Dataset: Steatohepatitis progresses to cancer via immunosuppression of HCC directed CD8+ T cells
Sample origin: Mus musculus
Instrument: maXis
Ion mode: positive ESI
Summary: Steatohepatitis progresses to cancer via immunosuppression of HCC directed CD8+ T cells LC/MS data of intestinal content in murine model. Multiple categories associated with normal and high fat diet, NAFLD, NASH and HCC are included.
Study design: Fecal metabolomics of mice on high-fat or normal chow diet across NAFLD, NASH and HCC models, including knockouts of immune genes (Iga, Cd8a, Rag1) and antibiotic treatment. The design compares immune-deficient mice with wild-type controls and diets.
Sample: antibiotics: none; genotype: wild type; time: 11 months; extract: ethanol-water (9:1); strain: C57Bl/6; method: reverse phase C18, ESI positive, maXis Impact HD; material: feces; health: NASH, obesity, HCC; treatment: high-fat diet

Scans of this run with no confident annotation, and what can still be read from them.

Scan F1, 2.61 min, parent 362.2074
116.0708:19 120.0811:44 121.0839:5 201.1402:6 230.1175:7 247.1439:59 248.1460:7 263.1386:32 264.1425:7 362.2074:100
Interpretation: Tentatively Val-Phe-Pro, CC(C)C(N)C(=O)NC(Cc1ccccc1)C(=O)N1CCCC1C(=O)O or a related isomer (C19H27N3O4, [M+H]+).
Peak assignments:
  362.2074 C19H28N3O4+ precursor
  247.1439 C14H19N2O2+
  230.1175 C14H16NO2+
  201.1402 C13H17N2+
  120.0811 C8H10N+
  116.0708 C5H10NO2+

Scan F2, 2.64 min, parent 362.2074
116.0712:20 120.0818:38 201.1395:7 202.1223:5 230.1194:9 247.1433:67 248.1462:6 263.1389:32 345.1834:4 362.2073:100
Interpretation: The ion is C19H28N3O4+.
Peak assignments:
  362.2073 C19H28N3O4+ precursor
  345.1834 C19H25N2O4+ (NH3 lost)
  263.1389 C14H19N2O3+ (C5H9NO lost)
  202.1223 C13H16NO+
  201.1395 C13H17N2+
  120.0818 C8H10N+
  116.0712 C5H10NO2+

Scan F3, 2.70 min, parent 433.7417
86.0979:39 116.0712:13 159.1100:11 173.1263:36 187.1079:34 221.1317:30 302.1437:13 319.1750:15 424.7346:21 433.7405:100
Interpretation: By mass alone: 116.0712 C5H10NO2+. No confident formula. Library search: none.

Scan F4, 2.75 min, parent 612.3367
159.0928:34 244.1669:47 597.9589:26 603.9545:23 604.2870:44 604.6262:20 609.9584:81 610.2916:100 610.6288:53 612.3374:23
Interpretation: The ion is C30H47N5NaO7+. Another ion of the same compound would help confirm this. Some main peaks are unassigned, so the spectrum may be mixed.

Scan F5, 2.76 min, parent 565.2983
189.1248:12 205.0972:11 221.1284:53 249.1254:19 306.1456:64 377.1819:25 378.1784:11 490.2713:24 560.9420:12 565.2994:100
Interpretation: Ion C26H41N6O8+, likely [M+H]+ of C26H40N6O8; structure open. A better scan would help confirm this.
Peak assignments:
  565.2994 C26H41N6O8+ precursor
  378.1784 C17H24N5O5+
  377.1819 C18H25N4O5+
  306.1456 C15H20N3O4+
  221.1284 C12H17N2O2+
  205.0972 C11H13N2O2+
  189.1248 C8H17N2O3+

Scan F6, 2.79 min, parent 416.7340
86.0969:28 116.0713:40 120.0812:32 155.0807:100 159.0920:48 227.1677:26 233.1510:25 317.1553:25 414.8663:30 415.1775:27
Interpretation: By mass alone: 159.0920 C10H11N2+, 120.0812 C8H10N+, 116.0713 C5H10NO2+, 86.0969 C5H12N+. Often a marker: 159.0920 (tryptophan immonium), 120.0812 (phenylalanine immonium), 86.0969 (leucine or isoleucine immonium); isomers are possible. No confident formula. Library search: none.

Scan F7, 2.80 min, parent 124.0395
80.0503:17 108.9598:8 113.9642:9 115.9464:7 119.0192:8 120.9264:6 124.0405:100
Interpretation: Tentatively nicotinic acid, O=C(O)c1cccnc1 (C6H5NO2, [M+H]+).

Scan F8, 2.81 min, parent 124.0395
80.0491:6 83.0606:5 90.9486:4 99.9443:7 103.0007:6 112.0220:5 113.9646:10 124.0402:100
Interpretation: Tentative composition C6H6NO2+.

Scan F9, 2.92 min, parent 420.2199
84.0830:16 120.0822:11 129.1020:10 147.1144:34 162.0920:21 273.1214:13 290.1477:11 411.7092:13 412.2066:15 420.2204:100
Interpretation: No confident formula. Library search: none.

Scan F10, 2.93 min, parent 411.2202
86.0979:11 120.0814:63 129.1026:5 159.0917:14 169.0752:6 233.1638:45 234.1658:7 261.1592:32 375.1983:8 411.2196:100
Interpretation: By mass alone: 159.0917 C10H11N2+, 129.1026 C6H13N2O+, 120.0814 C8H10N+. Often a marker: 159.0917 (tryptophan immonium), 120.0814 (phenylalanine immonium); isomers are possible. No confident formula. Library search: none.

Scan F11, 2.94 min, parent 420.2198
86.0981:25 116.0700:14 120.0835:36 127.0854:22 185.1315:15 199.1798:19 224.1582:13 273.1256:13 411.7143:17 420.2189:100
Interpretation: No confident formula. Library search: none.

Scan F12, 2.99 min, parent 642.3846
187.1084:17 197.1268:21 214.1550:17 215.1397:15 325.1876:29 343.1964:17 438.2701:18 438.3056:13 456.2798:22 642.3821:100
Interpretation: Tentative composition C29H52N7O9+. A better scan would help confirm this.
Peak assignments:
  642.3821 C29H52N7O9+ precursor
  456.2798 C16H38N7O8+
  438.3056 C17H40N7O6+
  343.1964 C14H31O9+
  215.1397 C10H19N2O3+
  214.1550 C10H20N3O2+
  197.1268 C8H15N5O+•
  187.1084 C8H15N2O3+

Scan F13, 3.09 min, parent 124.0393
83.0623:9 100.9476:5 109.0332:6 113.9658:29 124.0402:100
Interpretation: Tentative composition C6H6NO2+.

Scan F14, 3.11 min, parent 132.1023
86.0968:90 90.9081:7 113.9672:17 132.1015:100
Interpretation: Ion C6H14NO2+, likely [M+H]+ of C6H13NO2; structure open.
Ranked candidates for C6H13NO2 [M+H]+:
  0.27 Isoleucine, CCC(C)C(N)C(=O)O
  0.03 Leucine, CC(C)CC(N)C(=O)O
  0.70 other
Peak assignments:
  132.1015 C6H14NO2+ precursor
  86.0968 C5H12N+ (CH2O2 lost)

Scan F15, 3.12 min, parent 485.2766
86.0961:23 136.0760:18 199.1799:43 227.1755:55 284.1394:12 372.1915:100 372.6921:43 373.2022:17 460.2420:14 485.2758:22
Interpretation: Tentative composition C26H37N4O5+. The call may need more than this one scan.
Peak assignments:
  485.2758 C26H37N4O5+ precursor
  372.1915 C20H26N3O4+
  284.1394 C16H18N3O2+
  227.1755 C12H23N2O2+
  136.0760 C8H10NO+
  86.0961 C5H12N+

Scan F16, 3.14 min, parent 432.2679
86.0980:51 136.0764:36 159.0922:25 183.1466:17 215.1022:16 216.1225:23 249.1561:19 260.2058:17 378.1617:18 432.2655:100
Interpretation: By mass alone: 159.0922 C10H11N2+, 136.0764 C8H10NO+. Often a marker: 159.0922 (tryptophan immonium), 136.0764 (tyrosine immonium); isomers are possible. No confident formula. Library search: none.

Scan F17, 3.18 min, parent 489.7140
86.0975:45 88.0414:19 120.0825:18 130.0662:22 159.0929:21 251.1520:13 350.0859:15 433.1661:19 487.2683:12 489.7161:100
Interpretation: By mass alone: 130.0662 C9H8N+. Often a marker: 130.0662 (indole methylene); isomers are possible. No confident formula. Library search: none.

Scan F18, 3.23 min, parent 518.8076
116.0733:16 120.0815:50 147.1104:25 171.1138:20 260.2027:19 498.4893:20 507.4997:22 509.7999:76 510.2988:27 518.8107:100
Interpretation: By mass alone: 171.1138 C8H15N2O2+, 120.0815 C8H10N+. Often a marker: 120.0815 (phenylalanine immonium); isomers are possible. No confident formula. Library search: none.

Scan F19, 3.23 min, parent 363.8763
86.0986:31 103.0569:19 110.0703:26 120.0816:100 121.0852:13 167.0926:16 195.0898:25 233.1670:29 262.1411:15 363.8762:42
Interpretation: By mass alone: 120.0816 C8H10N+. Often a marker: 120.0816 (phenylalanine immonium); isomers are possible. No confident formula. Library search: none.

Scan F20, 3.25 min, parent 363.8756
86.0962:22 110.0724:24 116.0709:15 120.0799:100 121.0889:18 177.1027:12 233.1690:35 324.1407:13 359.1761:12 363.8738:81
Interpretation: By mass alone: 116.0709 C5H10NO2+, 86.0962 C5H12N+. Often a marker: 86.0962 (leucine or isoleucine immonium); isomers are possible. No confident formula. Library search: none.

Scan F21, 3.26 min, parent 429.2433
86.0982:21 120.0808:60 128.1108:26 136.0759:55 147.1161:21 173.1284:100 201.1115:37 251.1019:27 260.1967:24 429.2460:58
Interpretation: By mass alone: 136.0759 C8H10NO+, 120.0808 C8H10N+. Often a marker: 136.0759 (tyrosine immonium), 120.0808 (phenylalanine immonium); isomers are possible. No confident formula. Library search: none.

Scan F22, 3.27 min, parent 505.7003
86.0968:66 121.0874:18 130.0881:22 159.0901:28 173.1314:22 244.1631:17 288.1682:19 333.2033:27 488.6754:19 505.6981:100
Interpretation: Precursor loses NH3 to 488.6754. By mass alone: 86.0968 C5H12N+. Often a marker: 86.0968 (leucine or isoleucine immonium); isomers are possible. No confident formula. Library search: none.

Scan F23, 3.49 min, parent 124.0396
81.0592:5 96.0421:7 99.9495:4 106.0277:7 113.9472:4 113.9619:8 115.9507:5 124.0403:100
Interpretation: Tentative composition C6H6NO2+.

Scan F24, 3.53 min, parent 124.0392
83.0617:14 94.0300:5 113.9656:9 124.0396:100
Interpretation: Tentative composition C6H6NO2+.

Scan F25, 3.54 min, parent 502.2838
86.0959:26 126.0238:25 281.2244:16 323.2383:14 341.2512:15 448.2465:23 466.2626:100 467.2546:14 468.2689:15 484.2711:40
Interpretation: Tentative composition C25H44NO7S+. A better scan would help confirm this.
Ranked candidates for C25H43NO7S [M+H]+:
  0.16 CC(CC(=O)NCCS(=O)(=O)O)C1CCC2C3C(O)CC4CC(O)CCC4(C)C3CC(O)C12C
  0.05 CC12CCC(O)CC1CC(O)C1C2CC(O)C2(C)C(CCCC(=O)NCCS(=O)(=O)O)CCC12
  0.79 other
Peak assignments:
  466.2626 C25H40NO5S+ (2 H2O lost)
  341.2512 C20H37O2S+
  323.2383 C23H31O+
  86.0959 C5H12N+

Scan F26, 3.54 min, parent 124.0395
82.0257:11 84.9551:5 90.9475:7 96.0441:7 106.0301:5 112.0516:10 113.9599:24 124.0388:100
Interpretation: Ion C6H6NO2+, likely [M+H]+ of C6H5NO2; structure open.

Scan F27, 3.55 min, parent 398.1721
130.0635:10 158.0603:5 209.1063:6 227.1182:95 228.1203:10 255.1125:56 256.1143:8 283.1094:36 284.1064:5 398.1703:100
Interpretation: Ion C21H24N3O5+, likely [M+H]+ of C21H23N3O5; structure open.
Ranked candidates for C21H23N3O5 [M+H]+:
  0.21 O=C(Cc1c[nH]c2ccccc12)C(=O)N1CCCC1C(=O)N1CCCC1C(=O)O (in silico)
  0.79 other
Peak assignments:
  398.1703 C21H24N3O5+ precursor
  283.1094 C16H15N2O3+
  227.1182 C14H15N2O+
  158.0603 C10H8NO+

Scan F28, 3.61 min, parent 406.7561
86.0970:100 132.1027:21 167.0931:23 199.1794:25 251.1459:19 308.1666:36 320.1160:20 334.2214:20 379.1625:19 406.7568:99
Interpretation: By mass alone: 167.0931 C7H11N4O+, 132.1027 C6H14NO2+, 86.0970 C5H12N+. Often a marker: 86.0970 (leucine or isoleucine immonium); isomers are possible. No confident formula. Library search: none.

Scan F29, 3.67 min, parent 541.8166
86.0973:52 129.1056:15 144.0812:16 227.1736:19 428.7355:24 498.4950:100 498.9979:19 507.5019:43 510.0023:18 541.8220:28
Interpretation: By mass alone: 144.0812 C10H10N+, 86.0973 C5H12N+. Often a marker: 86.0973 (leucine or isoleucine immonium); isomers are possible. No confident formula. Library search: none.

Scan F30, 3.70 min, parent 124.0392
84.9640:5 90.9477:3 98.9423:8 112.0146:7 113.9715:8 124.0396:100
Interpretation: Tentative composition C6H6NO2+.

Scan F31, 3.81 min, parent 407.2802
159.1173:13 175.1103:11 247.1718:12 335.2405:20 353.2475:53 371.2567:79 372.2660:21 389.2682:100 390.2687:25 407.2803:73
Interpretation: Ion C24H39O5+, likely [M+H]+ of C24H38O5; structure open.
Peak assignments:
  407.2803 C24H39O5+ precursor
  389.2682 C24H37O4+ (H2O lost)
  372.2660 C24H36O3+•
  353.2475 C24H33O2+ (3 H2O lost)
  159.1173 C12H15+

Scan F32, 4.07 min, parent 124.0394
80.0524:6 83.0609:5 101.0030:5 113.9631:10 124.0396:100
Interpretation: The ion is C6H6NO2+.

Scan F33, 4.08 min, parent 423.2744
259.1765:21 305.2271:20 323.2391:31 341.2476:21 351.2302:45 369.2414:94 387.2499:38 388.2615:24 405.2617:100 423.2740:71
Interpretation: The ion is C24H39O6+. A better scan would help confirm this.

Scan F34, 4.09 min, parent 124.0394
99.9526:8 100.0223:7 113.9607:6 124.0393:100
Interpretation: Tentative composition C6H6NO2+.
